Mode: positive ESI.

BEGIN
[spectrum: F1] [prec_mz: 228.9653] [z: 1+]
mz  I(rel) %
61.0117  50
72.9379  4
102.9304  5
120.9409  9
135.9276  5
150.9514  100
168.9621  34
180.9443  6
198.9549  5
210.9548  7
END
Likely inorganic or metal-containing ion. Retention 17 s.

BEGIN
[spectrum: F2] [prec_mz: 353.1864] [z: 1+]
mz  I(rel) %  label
107.0857  3  C8H11+
119.0857  7  C9H11+
122.0969  3  C8H12N+
148.1123  8  C10H14N+
150.1278  10  C10H16N+
158.0600  10  C10H8NO+
160.0758  9  C10H10NO+
167.1069  3  C10H15O2+
176.1069  8  C11H14NO+
177.0909  3  C11H13O2+
199.0871  4  C12H11N2O+
208.1332  21  C12H18NO2+
210.0912  4  C14H12NO+
212.1067  3  C14H14NO+
250.1227  4  C17H16NO+
293.1645  47  C19H21N2O+
321.1595  47  C20H21N2O2+
353.1862  100  C21H25N2O3+ precursor
END
Ion C21H25N2O3+, likely [M+H]+ of C21H24N2O3; structure open. Retention 77 s.
Chance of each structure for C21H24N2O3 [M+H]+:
- CCC1=CC2CN3CCC4(O)C(=Nc5ccccc54)C(C(=O)OC)(C2)C13 (7%)
- CC=C1CC2CN3CCC4(Nc5ccccc5C4=O)C(C(=O)OC)(C2)C13 (in silico) (3%)
- CCC1=CC2CN3CCC4(C(=O)Nc5ccccc54)C(C(=O)OC)(C2)C13 (in silico) (3%)
- not listed (87%)

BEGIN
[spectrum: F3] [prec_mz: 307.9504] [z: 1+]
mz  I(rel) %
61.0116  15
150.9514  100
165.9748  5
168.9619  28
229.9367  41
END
Likely inorganic or metal-containing ion. Retention 20 s.

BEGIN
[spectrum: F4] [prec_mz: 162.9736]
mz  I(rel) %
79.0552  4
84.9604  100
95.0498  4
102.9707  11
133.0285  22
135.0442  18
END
Probably not a sample metabolite as such: calcium adduct ion, CaC3H7O3S+. Retention 78 s.

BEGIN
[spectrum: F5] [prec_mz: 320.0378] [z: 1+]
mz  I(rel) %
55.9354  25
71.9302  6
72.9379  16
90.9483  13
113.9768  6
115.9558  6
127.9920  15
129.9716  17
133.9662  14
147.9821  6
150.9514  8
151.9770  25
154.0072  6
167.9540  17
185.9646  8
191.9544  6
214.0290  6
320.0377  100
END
Likely inorganic or metal-containing ion. Retention 112 s.

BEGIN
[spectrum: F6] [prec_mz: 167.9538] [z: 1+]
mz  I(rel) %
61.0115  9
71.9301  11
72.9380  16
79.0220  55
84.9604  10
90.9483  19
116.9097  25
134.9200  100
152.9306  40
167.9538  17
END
Probably not a sample metabolite as such: iron adduct ion, FeC2H8O3S+. Retention 9 s.

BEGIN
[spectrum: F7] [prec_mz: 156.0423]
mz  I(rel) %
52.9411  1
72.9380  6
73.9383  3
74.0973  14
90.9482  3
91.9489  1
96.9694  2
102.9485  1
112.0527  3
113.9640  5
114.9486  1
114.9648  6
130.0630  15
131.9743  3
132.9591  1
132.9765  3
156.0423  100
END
Neutral losses: CO2 to 112.0527, C3H9N to 96.9694. Retention 14 s.

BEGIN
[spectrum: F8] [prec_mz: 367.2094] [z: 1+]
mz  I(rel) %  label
50.9515  1
83.0498  2  C5H7O+
83.9016  2
109.0651  2  C7H9O+
123.0424  2  C5H8NaO2+
157.8955  2
193.0839  2  C9H14NaO3+
202.2225  1
251.1254  24  C12H20NaO4+
279.1573  2  C14H24NaO4+
293.1357  2  C14H22NaO5+
320.7378  2
335.1832  4  C17H28NaO5+
367.2101  100  C18H32NaO6+ precursor
END
Tentative composition C18H32NaO6+. Retention 117 s.

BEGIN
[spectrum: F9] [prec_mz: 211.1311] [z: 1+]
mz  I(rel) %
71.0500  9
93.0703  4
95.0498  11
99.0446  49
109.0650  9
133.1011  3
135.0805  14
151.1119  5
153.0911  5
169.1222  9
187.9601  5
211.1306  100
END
Neutral losses: C2H2O to 169.1222. Small ions: 71.0500 C4H7O+. Retention 72 s.

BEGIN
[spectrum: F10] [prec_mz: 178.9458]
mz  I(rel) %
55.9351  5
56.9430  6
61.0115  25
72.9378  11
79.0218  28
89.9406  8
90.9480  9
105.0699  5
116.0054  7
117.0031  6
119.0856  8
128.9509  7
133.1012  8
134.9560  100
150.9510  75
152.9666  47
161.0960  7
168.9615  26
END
Likely inorganic or metal-containing ion. Retention 116 s.

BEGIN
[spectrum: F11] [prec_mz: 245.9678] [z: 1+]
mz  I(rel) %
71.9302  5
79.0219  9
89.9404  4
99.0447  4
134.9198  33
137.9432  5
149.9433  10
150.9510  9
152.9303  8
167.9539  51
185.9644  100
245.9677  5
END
Likely inorganic or metal-containing ion. Retention 71 s.

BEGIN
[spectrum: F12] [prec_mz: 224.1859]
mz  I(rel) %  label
55.0552  7  C4H7+
55.9354  8
57.0709  18  C4H9+
61.0116  8
62.0195  92
71.9303  11
72.9381  9
89.0605  100  C4H9O2+
90.9483  8
101.0967  22  C6H13O+
105.9175  7
118.9252  12
133.0861  27
134.9566  10
145.1226  11  C8H17O2+
151.0968  30  C6H15O4+
154.9471  8
207.1595  26  C10H23O4+
END
Likely Triethylene glycol monobutyl ether, CCCCOCCOCCOCCO (C10H22O4, [M+NH4]+). Class: Organooxygen compounds. Retention 118 s.
Chance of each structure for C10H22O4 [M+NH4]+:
- Triethylene glycol monobutyl ether, CCCCOCCOCCOCCO (87%)
- not listed (13%)

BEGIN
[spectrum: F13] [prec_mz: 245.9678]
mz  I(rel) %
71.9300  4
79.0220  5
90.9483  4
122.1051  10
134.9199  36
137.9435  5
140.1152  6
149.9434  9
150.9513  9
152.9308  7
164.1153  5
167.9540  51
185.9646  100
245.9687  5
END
Likely inorganic or metal-containing ion. Retention 116 s.

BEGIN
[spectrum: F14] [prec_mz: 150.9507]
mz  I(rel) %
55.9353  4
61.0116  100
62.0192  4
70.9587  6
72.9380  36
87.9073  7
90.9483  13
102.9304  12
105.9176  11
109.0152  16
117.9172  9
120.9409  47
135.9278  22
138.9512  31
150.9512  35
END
Likely inorganic or metal-containing ion. Retention 58 s.

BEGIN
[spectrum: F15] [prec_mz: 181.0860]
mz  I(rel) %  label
83.0499  12  C5H7O+
84.9604  95
93.0706  26  C7H9+
95.0498  48  C6H7O+
99.0447  18  C5H7O2+
102.9706  10
107.0859  13  C8H11+
111.0809  23  C7H11O+
116.9722  13
117.0703  10  C9H9+
121.0650  20  C8H9O+
135.0805  55  C9H11O+
152.9517  24
153.0910  27  C9H13O2+
162.9733  13
163.0754  38  C10H11O2+
170.9612  8
181.0860  100  C10H13O3+ precursor
END
The ion is C10H13O3+. Retention 79 s.
Chance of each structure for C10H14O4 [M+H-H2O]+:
- 1-(2-methyl-5-oxooxolan-2-yl)pentane-1,4-dione, CC(=O)CCC(=O)C1(C)CCC(=O)O1 (11%)
- not listed (89%)

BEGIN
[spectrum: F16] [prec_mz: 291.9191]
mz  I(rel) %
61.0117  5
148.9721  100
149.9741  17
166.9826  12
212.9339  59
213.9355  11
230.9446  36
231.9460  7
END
Likely inorganic or metal-containing ion. Retention 20 s.

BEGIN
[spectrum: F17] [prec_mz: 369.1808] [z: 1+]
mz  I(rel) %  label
93.0704  36  C7H9+
118.0653  6  C8H8N+
130.0653  21  C9H8N+
132.0446  6  C8H6NO+
132.0809  20  C9H10N+
133.0647  6  C9H9O+
146.0600  7  C9H8NO+
158.0602  21  C10H8NO+
160.0757  100  C10H10NO+
165.0911  9  C10H13O2+
187.0863  12  C11H11N2O+
248.1432  7  C18H18N+
264.1376  7
307.1571  13  C20H21NO2+•
369.1817  82  C21H25N2O4+ precursor
END
Ion C21H25N2O4+, likely [M+H]+ of C21H24N2O4; structure open. A better scan would help confirm this. Retention 86 s.
Chance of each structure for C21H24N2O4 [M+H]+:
- CCC12CC(C(=O)OC)=C3Nc4cc(O)ccc4C34CCN(CC3OC31)C42 (23%)
- not listed (77%)

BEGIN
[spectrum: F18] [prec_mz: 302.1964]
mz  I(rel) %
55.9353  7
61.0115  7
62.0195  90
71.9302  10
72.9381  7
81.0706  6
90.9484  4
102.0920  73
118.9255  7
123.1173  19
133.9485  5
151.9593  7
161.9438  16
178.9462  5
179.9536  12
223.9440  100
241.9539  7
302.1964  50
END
Small ions: 123.1173 C9H15+, 102.0920 C5H12NO+, 81.0706 C6H9+. Retention 43 s.

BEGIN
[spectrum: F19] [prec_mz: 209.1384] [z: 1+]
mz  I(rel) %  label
59.0501  100  C3H7O+
83.0499  7  C5H7O+
83.0863  4  C6H11+
89.0604  57  C4H9O2+
103.0758  77  C5H11O2+
133.0860  14
134.9197  6
151.1119  5
167.1431  9
167.9540  6
185.9644  12
209.1389  6  C9H21O5+ precursor
END
Likely COCCOCCOCCOCCO (C9H20O5, [M+H]+). Retention 57 s.
Chance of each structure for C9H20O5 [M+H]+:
- COCCOCCOCCOCCO (82%)
- not listed (18%)

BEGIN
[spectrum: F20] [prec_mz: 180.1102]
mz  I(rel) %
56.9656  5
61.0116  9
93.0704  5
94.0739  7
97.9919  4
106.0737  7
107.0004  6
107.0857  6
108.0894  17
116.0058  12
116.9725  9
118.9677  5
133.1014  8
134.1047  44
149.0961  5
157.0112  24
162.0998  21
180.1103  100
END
The ion is C11H15O2+. What was isolated is the M+1 isotope of that ion. Retention 102 s.

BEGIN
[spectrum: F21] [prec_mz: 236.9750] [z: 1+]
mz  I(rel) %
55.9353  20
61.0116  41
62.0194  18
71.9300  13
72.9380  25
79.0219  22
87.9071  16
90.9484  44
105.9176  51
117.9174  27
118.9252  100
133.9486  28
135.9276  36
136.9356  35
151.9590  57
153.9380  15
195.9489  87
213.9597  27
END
Likely inorganic or metal-containing ion. Retention 116 s.

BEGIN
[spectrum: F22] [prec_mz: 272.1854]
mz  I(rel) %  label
58.0660  100  C3H8N+
61.0114  4
81.0705  10  C6H9+
84.0814  8  C5H10N+
103.9216  6
115.0392  7  C5H7O3+
116.9298  7
123.1170  26  C9H15+
140.1433  6  C9H18N+
149.9634  6
193.9536  17
211.9634  8
272.1854  81  C14H26NO4+ precursor
END
Ion C14H26NO4+, likely [M+H]+ of C14H25NO4; structure open. A better scan would help confirm this. Retention 69 s.
Chance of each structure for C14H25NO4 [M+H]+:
- COC(=O)CCC(=O)OC1CC(C)(C)NC(C)(C)C1 (12%)
- CC1(C)CC(OC(=O)CCCC(=O)O)CC(C)(C)N1 (9%)
- not listed (79%)

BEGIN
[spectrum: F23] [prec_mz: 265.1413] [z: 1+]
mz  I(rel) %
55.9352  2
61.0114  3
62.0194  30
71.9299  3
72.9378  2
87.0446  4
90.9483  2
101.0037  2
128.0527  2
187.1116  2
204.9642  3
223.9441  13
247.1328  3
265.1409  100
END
Tentative composition C13H22NaO4+. Another ion of the same compound would help confirm this. Retention 91 s.

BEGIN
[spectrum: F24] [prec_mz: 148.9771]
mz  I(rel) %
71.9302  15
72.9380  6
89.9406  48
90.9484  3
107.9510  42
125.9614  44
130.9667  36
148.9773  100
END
Likely inorganic or metal-containing ion. Retention 2 s.

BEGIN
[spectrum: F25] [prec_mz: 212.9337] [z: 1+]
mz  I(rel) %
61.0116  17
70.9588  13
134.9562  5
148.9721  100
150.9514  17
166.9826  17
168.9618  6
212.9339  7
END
Likely inorganic or metal-containing ion. Retention 20 s.

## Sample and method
Sample origin: Jatropha mahafalensis
Acquired on: Q Exactive
Sample: material: leaves; method: Q Exactive, reverse phase C18, ESI positive; extract: ethyl acetate (100%)
Study: sdiv ecometabolomics toydataset
Keywords: ecometabolomics
